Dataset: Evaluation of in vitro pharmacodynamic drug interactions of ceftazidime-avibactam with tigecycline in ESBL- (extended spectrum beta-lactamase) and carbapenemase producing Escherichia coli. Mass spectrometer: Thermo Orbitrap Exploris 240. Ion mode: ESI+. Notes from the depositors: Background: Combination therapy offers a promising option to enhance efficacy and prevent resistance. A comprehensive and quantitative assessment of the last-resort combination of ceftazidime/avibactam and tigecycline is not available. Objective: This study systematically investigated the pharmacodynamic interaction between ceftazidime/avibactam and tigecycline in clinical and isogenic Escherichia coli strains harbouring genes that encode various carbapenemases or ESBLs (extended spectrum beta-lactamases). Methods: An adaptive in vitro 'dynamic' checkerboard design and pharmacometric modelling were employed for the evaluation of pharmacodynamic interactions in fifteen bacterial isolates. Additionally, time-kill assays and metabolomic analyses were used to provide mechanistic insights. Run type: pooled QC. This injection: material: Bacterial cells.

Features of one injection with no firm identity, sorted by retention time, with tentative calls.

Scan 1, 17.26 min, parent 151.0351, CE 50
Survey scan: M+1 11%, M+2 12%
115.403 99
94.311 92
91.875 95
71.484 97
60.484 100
Reads as magnesium adduct ion (MgC5H7N2O2+). This scan alone may not settle the call. (p = 0.77)

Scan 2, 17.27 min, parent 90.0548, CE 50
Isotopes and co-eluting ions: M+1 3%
90.055 6 C3H8NO2+ precursor
72.081 3
44.049 100 C2H6N+ (CH2O2 lost)
Ion C3H8NO2+, likely [M+H]+ of C3H7NO2; structure open. (p = 0.76).
Structure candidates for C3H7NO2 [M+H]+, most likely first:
0.34 Alanine, CC(N)C(=O)O
0.03 Sarcosine, CNCC(=O)O
0.63 something else

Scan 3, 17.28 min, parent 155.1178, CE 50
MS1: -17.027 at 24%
155.119 38 C8H15N2O+ precursor
110.072 42
86.096 100 C5H12N+ (C3H3NO lost)
84.081 37 C5H10N+ (C3H5NO lost)
53.935 41
Ion C8H15N2O+, likely [M+H]+ of C8H14N2O; structure open. (p = 0.76).
Structure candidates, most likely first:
0.07 C[N+]12CCCC1C(=O)NCC2 as [M]+
0.03 2-amino-1-piperidin-1-ylprop-2-en-1-one, C=C(N)C(=O)N1CCCCC1 as [M+H]+
0.90 something else

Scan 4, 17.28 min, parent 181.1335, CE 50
166.910 36
153.138 42 C9H17N2+ (CO lost)
149.827 36
70.065 100 C4H8N+
54.985 37
Ion C10H17N2O+, likely [M+H]+ of C10H16N2O; structure open. (p = 0.74) The spectrum may be mixed.
Structure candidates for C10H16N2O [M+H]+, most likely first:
0.08 2-(3,4-dihydro-2H-pyrrol-4-yl)piperidine-1-carbaldehyde, O=CN1CCCCC1C1C=NCC1
0.08 Smipine, O=CN1CCCCC1C1=NCCC1
0.84 something else

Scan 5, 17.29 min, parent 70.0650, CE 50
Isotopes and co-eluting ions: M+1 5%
70.065 100 C4H8N+ precursor
68.049 1
43.054 1 C3H7+ (HCN lost)
41.039 1 C3H5+ (CH3N lost)
Composition C4H8N+; not identified further. (p = 0.99)

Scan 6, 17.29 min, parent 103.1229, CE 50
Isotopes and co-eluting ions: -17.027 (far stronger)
86.096 100 C5H12N+ (NH3 lost)
69.070 16
57.053 14
46.935 10
Likely Cadaverine, NCCCCCN (C5H14N2, [M+H]+). Likely class: Organonitrogen compounds. (p = 0.84).
Structure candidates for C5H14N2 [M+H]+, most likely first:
0.84 Cadaverine, NCCCCCN
0.16 something else

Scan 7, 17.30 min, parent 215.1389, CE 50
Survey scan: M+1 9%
215.140 3 C10H19N2O3+ precursor
70.065 100 C4H8N+
Likely H-Pro-Val-OH, CC(C)C(NC(=O)C1CCCN1)C(=O)O or a close isomer (C10H18N2O3, [M+H]+). Likely class: Carboxylic acids and derivatives. (p = 0.78).
Structure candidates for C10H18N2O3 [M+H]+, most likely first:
0.78 H-Pro-Val-OH, CC(C)C(NC(=O)C1CCCN1)C(=O)O
0.22 something else

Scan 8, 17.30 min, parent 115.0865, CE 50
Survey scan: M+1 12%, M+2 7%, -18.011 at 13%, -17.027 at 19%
115.087 9 C5H11N2O+ precursor
70.065 100 C4H8N+ (CH3NO lost)
Ion C5H11N2O+, likely [M+H]+ of C5H10N2O; structure open. This scan alone may not settle the call. (p = 0.78).
Structure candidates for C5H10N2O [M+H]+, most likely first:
0.29 prolinamide, NC(=O)C1CCCN1
0.71 something else
